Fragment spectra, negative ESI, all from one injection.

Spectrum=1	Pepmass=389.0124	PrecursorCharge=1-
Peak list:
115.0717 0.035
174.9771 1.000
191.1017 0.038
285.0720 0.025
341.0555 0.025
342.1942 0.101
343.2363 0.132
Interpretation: Candidate ion formulas, none certain: C13H13N2O8S2-, score 0.10. tR 18.4 min. Energy setting: 35.

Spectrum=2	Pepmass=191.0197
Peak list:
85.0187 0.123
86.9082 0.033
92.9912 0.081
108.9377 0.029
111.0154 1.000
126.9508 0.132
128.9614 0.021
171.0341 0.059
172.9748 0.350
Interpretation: Ion formula C6H7O7-; adduct and structure open. A better scan would help confirm this. Some main peaks are unassigned, so the spectrum may be mixed. The spectrum may be mixed. tR 18.6 min. Energy setting: 35.

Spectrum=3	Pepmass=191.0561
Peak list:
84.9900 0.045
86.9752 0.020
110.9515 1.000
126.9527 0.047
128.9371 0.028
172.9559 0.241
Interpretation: Tentative composition C7H11O6-. Some main peaks are unassigned, so the spectrum may be mixed. The spectrum may be mixed. tR 16.6 min. Energy setting: 35.

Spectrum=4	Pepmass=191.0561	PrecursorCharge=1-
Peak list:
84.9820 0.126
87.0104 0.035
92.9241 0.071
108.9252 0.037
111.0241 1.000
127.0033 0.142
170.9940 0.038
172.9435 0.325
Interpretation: Tentative composition C7H11O6-. A better scan would help confirm this. Some main peaks are unassigned, so the spectrum may be mixed. The spectrum may be mixed. tR 17.5 min. Energy setting: 35.

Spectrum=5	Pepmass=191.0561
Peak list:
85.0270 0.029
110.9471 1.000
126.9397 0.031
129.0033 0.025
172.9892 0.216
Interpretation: Ion formula C7H11O6-; adduct and structure open. A better scan would help confirm this. Some main peaks are unassigned, so the spectrum may be mixed. The spectrum may be mixed. tR 16.1 min. Energy setting: 35.

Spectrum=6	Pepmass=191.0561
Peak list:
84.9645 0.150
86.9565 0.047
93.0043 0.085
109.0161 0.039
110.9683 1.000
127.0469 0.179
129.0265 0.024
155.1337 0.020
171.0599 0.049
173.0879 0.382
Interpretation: Tentative composition C7H11O6-. Some main peaks are unassigned, so the spectrum may be mixed. The spectrum may be mixed. tR 18.4 min. Energy setting: 35.

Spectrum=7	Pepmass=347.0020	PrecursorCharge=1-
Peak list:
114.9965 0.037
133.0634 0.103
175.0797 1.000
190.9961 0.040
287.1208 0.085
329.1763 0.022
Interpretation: Candidate ion formulas, none certain: C13H10Cl2FN2O4-, score 0.15. tR 18.7 min. Energy setting: 35.

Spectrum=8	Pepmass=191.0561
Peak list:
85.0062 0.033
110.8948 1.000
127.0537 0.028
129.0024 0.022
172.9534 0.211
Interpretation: Tentative composition C7H11O6-. Some main peaks are unassigned, so the spectrum may be mixed. The spectrum may be mixed. tR 15.3 min. Energy setting: 35.

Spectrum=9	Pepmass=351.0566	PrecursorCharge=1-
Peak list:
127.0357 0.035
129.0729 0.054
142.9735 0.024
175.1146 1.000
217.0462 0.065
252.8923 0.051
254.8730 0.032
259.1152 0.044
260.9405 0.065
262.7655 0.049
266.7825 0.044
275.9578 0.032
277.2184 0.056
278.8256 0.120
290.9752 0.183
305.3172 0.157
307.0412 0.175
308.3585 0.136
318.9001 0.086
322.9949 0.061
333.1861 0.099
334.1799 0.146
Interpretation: Tentative composition C12H15O12-. Another ion of the same compound would help confirm this. tR 18.5 min. Energy setting: 35.

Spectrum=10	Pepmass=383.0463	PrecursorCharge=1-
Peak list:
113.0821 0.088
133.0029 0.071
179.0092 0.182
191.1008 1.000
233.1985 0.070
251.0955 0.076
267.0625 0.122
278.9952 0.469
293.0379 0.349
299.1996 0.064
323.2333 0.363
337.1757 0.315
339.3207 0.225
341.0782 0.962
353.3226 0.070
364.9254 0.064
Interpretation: Tentative composition C12H15O14-. Another ion of the same compound would help confirm this. Some main peaks are unassigned, so the spectrum may be mixed. tR 15.8 min. Energy setting: 35.

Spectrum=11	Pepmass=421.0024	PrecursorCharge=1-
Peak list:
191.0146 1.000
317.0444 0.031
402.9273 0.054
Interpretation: Likely inorganic or metal-containing ion. A better scan would help confirm this. (p = 0.78). tR 15.7 min. Energy setting: 35.

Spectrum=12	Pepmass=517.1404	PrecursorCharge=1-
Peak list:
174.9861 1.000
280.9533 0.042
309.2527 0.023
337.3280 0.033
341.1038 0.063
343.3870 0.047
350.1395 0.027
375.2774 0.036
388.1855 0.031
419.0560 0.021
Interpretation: Tentative composition C18H29O17-. A better scan would help confirm this. Some main peaks are unassigned, so the spectrum may be mixed. tR 18.3 min. Energy setting: 35.

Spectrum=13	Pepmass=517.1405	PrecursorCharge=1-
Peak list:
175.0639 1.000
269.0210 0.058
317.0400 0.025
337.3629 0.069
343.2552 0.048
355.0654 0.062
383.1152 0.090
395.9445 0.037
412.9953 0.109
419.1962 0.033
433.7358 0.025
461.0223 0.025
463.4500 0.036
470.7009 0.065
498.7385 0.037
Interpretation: Candidate ion formulas, none certain: C31H21N2O6-, score 0.33. tR 17.8 min. Energy setting: 35.

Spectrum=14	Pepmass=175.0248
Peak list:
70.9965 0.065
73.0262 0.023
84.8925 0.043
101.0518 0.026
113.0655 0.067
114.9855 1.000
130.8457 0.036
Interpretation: Tentative composition C6H7O6-. Some main peaks are unassigned, so the spectrum may be mixed. tR 17.5 min. Energy setting: 35.

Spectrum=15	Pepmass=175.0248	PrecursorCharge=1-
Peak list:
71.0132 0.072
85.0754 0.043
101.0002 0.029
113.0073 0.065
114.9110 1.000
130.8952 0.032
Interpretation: Likely inorganic or metal-containing ion. (p = 0.80). tR 18.8 min. Energy setting: 35.

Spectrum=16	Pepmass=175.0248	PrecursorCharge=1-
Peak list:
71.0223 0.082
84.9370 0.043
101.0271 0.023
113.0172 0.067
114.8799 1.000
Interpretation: Ion formula C6H7O6-; adduct and structure open. A better scan would help confirm this. Some main peaks are unassigned, so the spectrum may be mixed. tR 18.4 min. Energy setting: 35.

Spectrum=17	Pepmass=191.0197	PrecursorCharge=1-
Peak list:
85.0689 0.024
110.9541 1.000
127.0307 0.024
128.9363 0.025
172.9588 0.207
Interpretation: Tentative composition C6H7O7-. Some main peaks are unassigned, so the spectrum may be mixed. The spectrum may be mixed. tR 16.0 min. Energy setting: 35.

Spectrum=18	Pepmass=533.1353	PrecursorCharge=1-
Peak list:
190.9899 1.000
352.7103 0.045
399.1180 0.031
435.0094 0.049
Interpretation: Candidate ion formulas, none certain: C22H31O11P2-, score 0.75. Top candidate: [M-H]- of C22H32O11P2. tR 17.4 min. Energy setting: 35.

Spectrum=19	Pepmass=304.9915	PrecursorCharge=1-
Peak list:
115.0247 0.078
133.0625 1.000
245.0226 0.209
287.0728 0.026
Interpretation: Likely inorganic or metal-containing ion. A better scan would help confirm this. (p = 0.78). tR 16.6 min. Energy setting: 35.

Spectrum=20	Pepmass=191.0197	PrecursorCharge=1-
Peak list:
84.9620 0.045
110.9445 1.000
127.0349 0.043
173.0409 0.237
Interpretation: Ion formula C6H7O7-; adduct and structure open. A better scan would help confirm this. Some main peaks are unassigned, so the spectrum may be mixed. The spectrum may be mixed. tR 16.5 min. Energy setting: 35.

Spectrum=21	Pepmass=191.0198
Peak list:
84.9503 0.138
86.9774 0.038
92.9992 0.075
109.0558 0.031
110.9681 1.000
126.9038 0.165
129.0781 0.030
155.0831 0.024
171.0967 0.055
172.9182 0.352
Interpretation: Tentative composition C6H7O7-. A better scan would help confirm this. Some main peaks are unassigned, so the spectrum may be mixed. The spectrum may be mixed. tR 17.5 min. Energy setting: 35.

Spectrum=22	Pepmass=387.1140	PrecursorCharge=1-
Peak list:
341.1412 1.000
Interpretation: Tentative composition C13H23O13-. A better scan would help confirm this. Some main peaks are unassigned, so the spectrum may be mixed. tR 18.6 min. Energy setting: 35.

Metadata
Listed for the study as a whole: Petroselinum crispum, blank sample
Mass spectrometer: LTQ-FT (Thermo Fisher Scientific)
This injection: organism: Petroselinum crispum; tissue: shoot; treatment: greenhouse grown, 34S labeled
Study: LC-MS analysis of parsley
